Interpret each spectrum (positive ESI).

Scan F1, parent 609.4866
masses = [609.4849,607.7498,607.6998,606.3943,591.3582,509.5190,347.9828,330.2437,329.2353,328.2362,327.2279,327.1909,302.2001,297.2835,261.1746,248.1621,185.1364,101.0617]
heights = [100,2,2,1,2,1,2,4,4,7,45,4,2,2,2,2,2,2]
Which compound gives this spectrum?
Tentative composition C40H65O4+. A better scan would help confirm this. Eluted at 655 s.

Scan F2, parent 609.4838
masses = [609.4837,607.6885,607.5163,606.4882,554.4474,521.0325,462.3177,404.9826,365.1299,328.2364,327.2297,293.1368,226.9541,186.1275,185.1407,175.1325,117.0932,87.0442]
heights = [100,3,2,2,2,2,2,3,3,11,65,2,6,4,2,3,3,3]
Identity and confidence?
Small ions: 87.0442 C4H7O2+. Candidate ion formulas, none certain: C35H65N2O6+ 0.12. Eluted at 656 s.

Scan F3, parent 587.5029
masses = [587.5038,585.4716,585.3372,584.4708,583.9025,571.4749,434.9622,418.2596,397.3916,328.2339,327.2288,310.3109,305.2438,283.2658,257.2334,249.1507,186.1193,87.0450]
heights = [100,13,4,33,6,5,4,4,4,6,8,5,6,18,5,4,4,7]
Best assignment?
Ion formula C36H68NaO4+; adduct and structure open. Another ion of the same compound would help confirm this. Eluted at 656 s.

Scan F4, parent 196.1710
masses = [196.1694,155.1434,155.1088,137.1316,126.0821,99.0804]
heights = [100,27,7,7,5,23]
assignment = ["precursor","C10H19O+ (loss of C2H3N)","","C10H17+ (loss of C2H5NO)","","C6H11O+ (loss of C6H11N)"]
Best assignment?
Tentative composition C12H22NO+. Eluted at 658 s.

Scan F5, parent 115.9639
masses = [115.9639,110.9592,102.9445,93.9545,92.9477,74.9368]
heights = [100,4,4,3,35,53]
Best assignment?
Likely inorganic or metal-containing ion. Eluted at 664 s.

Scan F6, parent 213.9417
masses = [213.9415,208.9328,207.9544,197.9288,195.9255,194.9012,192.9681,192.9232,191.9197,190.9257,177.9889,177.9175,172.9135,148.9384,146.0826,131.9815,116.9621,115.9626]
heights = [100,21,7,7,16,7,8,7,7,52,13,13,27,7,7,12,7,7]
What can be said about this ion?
Likely inorganic or metal-containing ion. Eluted at 664 s.

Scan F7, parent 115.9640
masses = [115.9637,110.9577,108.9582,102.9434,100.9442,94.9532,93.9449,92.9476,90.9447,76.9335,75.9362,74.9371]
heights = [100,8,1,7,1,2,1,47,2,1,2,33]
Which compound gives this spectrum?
Likely inorganic or metal-containing ion. Eluted at 666 s.

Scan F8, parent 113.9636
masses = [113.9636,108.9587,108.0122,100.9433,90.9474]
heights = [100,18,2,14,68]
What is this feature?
Likely inorganic or metal-containing ion. Eluted at 667 s.

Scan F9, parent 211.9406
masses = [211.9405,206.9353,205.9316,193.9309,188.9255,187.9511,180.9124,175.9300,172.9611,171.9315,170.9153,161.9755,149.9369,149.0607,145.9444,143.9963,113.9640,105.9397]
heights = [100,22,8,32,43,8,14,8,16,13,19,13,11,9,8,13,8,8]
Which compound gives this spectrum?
Likely inorganic or metal-containing ion. Eluted at 667 s.

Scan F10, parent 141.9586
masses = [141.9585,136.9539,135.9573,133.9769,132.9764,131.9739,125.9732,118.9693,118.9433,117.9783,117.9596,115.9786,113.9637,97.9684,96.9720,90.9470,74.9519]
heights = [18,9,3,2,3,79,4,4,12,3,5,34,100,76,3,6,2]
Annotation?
Likely inorganic or metal-containing ion. Eluted at 667 s.

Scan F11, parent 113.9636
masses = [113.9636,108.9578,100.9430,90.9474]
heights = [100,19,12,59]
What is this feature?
Likely inorganic or metal-containing ion. Eluted at 668 s.

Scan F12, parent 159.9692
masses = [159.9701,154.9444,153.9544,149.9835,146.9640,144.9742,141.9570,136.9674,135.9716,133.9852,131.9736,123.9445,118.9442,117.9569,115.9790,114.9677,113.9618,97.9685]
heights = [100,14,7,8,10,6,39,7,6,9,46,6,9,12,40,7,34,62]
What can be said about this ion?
Likely inorganic or metal-containing ion. Eluted at 668 s.

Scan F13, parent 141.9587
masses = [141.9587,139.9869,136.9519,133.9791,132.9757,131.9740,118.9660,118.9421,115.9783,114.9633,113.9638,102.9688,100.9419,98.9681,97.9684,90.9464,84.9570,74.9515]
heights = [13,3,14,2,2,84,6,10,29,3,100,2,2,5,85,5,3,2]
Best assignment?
Likely inorganic or metal-containing ion. Eluted at 668 s.

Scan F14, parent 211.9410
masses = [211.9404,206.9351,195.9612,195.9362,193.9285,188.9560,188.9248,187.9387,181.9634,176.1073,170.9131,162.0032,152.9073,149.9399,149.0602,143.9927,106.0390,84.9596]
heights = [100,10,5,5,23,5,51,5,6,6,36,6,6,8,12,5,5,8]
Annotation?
Likely inorganic or metal-containing ion. Eluted at 668 s.

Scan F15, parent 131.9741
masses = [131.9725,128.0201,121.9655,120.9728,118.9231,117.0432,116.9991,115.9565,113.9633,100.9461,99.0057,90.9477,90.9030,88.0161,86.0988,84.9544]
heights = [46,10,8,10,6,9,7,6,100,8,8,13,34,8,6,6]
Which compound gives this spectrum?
Likely iron adduct ion: FeC2H6NO2+. Eluted at 669 s.

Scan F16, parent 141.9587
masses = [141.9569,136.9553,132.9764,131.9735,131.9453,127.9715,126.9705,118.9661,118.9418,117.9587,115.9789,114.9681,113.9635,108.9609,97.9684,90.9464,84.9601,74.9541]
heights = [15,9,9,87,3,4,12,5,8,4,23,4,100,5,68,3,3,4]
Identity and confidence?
Likely inorganic or metal-containing ion. Eluted at 669 s.

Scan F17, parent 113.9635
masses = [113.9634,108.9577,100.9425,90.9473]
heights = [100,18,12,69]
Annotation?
Likely iron adduct ion: FeC2H4NO+. Eluted at 669 s.

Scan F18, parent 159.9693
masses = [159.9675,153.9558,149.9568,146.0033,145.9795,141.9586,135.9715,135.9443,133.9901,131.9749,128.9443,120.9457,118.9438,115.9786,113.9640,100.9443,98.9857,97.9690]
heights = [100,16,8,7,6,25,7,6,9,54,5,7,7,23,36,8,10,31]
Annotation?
Likely inorganic or metal-containing ion. Eluted at 670 s.

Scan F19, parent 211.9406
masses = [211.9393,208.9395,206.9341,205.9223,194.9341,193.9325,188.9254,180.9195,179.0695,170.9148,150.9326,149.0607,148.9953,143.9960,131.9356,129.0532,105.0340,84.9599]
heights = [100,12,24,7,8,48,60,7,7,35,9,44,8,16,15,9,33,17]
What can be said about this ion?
Likely inorganic or metal-containing ion. Eluted at 670 s.

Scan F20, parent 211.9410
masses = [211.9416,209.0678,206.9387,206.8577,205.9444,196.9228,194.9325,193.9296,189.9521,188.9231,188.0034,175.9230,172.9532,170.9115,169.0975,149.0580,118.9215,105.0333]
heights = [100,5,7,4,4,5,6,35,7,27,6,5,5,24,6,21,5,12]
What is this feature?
Likely inorganic or metal-containing ion. Eluted at 670 s.

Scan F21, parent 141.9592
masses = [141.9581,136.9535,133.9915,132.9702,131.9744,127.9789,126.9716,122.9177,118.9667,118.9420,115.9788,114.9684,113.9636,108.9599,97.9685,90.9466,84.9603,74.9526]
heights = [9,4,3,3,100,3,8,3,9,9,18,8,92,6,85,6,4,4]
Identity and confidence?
Likely inorganic or metal-containing ion. Eluted at 672 s.

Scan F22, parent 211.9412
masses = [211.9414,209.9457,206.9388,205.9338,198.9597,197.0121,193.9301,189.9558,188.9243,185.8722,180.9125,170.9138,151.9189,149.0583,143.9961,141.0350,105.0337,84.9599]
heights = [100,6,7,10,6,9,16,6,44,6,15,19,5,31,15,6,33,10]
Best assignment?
Likely inorganic or metal-containing ion. Eluted at 672 s.

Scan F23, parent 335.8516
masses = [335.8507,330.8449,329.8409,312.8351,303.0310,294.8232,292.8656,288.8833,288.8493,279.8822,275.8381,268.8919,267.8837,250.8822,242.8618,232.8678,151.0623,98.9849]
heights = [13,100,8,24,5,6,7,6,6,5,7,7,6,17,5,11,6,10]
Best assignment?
Likely inorganic or metal-containing ion. Eluted at 676 s.

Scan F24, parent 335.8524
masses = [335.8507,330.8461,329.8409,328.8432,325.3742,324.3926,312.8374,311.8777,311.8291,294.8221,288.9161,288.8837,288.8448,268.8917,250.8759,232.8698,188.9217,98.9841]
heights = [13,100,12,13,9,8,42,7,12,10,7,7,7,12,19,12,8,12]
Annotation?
Likely inorganic or metal-containing ion. Eluted at 677 s.

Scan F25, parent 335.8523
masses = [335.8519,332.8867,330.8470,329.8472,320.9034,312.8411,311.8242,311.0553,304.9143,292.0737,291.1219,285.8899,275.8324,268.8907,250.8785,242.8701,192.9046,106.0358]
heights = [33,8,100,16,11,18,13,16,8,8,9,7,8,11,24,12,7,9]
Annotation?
Likely inorganic or metal-containing ion. Eluted at 677 s.

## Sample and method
Species: Homo sapiens
Acquired on: maXis
Preparation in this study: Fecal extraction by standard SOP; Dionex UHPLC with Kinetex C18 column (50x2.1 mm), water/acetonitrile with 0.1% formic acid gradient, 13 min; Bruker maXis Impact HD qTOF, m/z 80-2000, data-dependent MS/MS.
Material: feces
Dataset: Danone fermentation study
